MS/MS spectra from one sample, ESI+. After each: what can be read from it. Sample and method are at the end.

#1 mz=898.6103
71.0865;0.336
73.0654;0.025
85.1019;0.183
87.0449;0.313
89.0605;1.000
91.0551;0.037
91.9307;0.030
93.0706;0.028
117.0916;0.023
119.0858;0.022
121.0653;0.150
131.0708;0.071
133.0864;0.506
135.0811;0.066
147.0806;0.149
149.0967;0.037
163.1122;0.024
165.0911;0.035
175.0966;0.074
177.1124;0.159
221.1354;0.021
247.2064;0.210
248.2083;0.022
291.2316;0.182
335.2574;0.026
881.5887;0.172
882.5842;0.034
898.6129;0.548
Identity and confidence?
Tentatively CCCCCCCCCc1ccc(OCCOCCOCCOCCOCCOCCOCCOCCOCCOCCOCCOCCOCCOCCOCCO)cc1 or a related isomer (C45H84O16, [M+NH4]+). Estimated probability 0.52. Retention 182 s.
Assigned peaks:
  71.0865: C5H11+
  85.1019: C6H13+
  87.0449: C4H7O2+
  89.0605: C4H9O2+
  121.0653: C8H9O+
  131.0708: C6H11O3+
  133.0864: C6H13O3+
  135.0811: C9H11O+
  147.0806: C10H11O+
  175.0966: C8H15O4+
  177.1124: C8H17O4+
  247.2064: C17H27O+
  291.2316: C19H31O2+
  881.5887: C45H85O16+ (NH3 lost)
  898.6129: C45H88NO16+ (precursor)
Structure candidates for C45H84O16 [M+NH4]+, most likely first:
  CCCCCCCCCc1ccc(OCCOCCOCCOCCOCCOCCOCCOCCOCCOCCOCCOCCOCCOCCOCCO)cc1 (0.39)
  CCC(C)CCC(CC)c1ccc(OCCOCCOCCOCCOCCOCCOCCOCCOCCOCCOCCOCCOCCOCCOCCO)cc1 (0.04)
  not listed (0.57)

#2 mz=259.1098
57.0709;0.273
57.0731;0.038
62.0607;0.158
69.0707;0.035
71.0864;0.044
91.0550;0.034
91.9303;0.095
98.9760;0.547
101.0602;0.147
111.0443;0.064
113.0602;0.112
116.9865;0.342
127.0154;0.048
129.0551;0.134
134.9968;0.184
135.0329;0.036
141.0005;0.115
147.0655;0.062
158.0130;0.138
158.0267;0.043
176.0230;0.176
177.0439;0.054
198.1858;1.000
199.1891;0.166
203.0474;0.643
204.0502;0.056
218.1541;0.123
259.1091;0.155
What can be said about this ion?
Tentative composition C12H20O4P+. Retention 178 s.

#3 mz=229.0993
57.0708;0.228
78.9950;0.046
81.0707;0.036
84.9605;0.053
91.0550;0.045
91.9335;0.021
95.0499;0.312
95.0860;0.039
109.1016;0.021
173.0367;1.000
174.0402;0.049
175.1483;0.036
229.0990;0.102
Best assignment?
Likely formula C11H17O3P ([M+H]+, ion C11H18O3P+). Estimated probability 0.85. Retention 175 s.
Assigned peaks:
  57.0708: C4H9+
  91.0550: C7H7+
  173.0367: C7H10O3P+ (C4H8 lost)
  229.0990: C11H18O3P+ (precursor)
Structure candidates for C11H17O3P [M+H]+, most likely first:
  (4-tert-butylphenoxy)-methylphosphinic acid, CC(C)(C)c1ccc(OP(C)(=O)O)cc1 (0.10)
  [butoxy(methyl)phosphoryl]oxybenzene, CCCCOP(C)(=O)Oc1ccccc1 (0.05)
  not listed (0.85)

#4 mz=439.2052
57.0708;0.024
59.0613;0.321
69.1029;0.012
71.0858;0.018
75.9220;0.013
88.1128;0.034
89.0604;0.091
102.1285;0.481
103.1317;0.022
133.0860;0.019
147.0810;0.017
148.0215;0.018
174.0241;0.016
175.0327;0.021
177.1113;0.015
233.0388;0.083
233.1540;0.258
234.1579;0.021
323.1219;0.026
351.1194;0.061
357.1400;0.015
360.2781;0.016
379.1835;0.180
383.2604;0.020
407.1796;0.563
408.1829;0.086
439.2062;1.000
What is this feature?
Neutral losses: CH4O to 407.1796. Low-mass fragments fit 102.1285 C6H16N+, 89.0604 C4H9O2+, 88.1128 C5H14N+, 59.0613 C2H7N2+. Commonly read as 89.0604 (polyethylene glycol unit), though other structures fit. Ranked ion formulas (unconfirmed): C25H31N2O3S+ 0.23. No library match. Retention 182 s.

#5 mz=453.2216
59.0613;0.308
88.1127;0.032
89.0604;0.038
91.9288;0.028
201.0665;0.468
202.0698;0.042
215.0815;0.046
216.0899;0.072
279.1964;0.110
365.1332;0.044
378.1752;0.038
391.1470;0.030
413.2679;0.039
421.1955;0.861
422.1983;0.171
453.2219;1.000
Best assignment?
Neutral losses: CH4O to 421.1955. Low-mass fragments fit 59.0613 C2H7N2+. Ranked ion formulas (unconfirmed): C26H33N2O3S+ 0.29. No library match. Retention 178 s.

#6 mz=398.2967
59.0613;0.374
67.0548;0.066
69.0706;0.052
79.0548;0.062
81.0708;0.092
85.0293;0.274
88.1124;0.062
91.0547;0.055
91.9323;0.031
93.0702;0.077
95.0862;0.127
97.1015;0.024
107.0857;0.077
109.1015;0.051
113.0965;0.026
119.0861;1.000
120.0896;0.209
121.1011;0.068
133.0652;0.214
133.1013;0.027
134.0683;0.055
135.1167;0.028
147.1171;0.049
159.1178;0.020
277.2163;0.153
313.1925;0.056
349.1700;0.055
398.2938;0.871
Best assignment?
Low-mass fragments fit 119.0861 C9H11+, 109.1015 C8H13+, 107.0857 C8H11+, 95.0862 C7H11+, 93.0702 C7H9+, 91.0547 C7H7+, 88.1124 C5H14N+, 85.0293 C4H5O2+, 81.0708 C6H9+, 79.0548 C6H7+, 69.0706 C5H9+, 67.0548 C5H7+, 59.0613 C2H7N2+. Formula: undetermined. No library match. Retention 180 s.

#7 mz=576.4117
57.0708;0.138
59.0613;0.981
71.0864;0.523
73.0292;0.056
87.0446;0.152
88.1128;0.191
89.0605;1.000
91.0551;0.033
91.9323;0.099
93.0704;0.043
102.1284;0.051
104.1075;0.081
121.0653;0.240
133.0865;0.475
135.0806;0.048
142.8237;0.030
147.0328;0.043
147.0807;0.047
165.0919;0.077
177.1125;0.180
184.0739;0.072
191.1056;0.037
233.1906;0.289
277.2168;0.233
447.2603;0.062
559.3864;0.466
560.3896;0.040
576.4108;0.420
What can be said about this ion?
Tentatively Anapoe-X-114, CC(C)(C)CC(C)(C)c1ccc(OCCOCCOCCOCCOCCOCCOCCOCCO)cc1 (C30H54O9, [M+NH4]+). Estimated probability 0.56. Retention 177 s.
Assigned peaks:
  57.0708: C4H9+
  71.0864: C5H11+
  73.0292: C3H5O2+
  87.0446: C4H7O2+
  89.0605: C4H9O2+
  93.0704: C7H9+
  121.0653: C8H9O+
  133.0865: C6H13O3+
  135.0806: C9H11O+
  147.0807: C10H11O+
  165.0919: C10H13O2+
  177.1125: C8H17O4+
  233.1906: C16H25O+
  277.2168: C18H29O2+
  447.2603: C22H39O9+
  559.3864: C30H55O9+ (NH3 lost)
  576.4108: C30H58NO9+ (precursor)
Structure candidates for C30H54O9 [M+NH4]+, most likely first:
  Anapoe-X-114, CC(C)(C)CC(C)(C)c1ccc(OCCOCCOCCOCCOCCOCCOCCOCCO)cc1 (0.56)
  CCCCCCCCc1ccc(OCCOCCOCCOCCOCCOCCOCCOCCO)cc1 (0.13)
  not listed (0.31)

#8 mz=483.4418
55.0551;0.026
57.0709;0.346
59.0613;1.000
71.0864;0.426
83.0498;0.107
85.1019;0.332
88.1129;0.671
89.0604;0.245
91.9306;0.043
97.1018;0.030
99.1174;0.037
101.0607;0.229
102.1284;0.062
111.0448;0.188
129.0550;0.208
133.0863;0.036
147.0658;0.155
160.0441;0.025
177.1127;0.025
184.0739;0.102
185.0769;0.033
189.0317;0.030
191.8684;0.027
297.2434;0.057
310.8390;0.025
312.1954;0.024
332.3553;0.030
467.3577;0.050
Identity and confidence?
Likely formula C30H58O4 ([M+H]+, ion C30H59O4+). Class: Fatty Acyls. This scan alone may not settle the call. Estimated probability 0.91. Retention 179 s.
Assigned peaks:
  57.0709: C4H9+
  71.0864: C5H11+
  83.0498: C5H7O+
  85.1019: C6H13+
  101.0607: C5H9O2+
  111.0448: C6H7O2+
  129.0550: C6H9O3+
  147.0658: C6H11O4+
  297.2434: C18H33O3+
Structure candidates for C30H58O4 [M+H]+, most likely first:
  bis(10-methylundecyl) hexanedioate, CC(C)CCCCCCCCCOC(=O)CCCCC(=O)OCCCCCCCCCC(C)C (0.21)
  didodecyl hexanedioate, CCCCCCCCCCCCOC(=O)CCCCC(=O)OCCCCCCCCCCCC (0.08)
  bis(2-ethyldecyl) hexanedioate, CCCCCCCCC(CC)COC(=O)CCCCC(=O)OCC(CC)CCCCCCCC (0.04)
  bis(2-butyloctyl) hexanedioate, CCCCCCC(CCCC)COC(=O)CCCCC(=O)OCC(CCCC)CCCCCC (0.04)
  not listed (0.63)

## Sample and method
Organism: Homo sapiens
Instrument: Q-Exactive
Preparation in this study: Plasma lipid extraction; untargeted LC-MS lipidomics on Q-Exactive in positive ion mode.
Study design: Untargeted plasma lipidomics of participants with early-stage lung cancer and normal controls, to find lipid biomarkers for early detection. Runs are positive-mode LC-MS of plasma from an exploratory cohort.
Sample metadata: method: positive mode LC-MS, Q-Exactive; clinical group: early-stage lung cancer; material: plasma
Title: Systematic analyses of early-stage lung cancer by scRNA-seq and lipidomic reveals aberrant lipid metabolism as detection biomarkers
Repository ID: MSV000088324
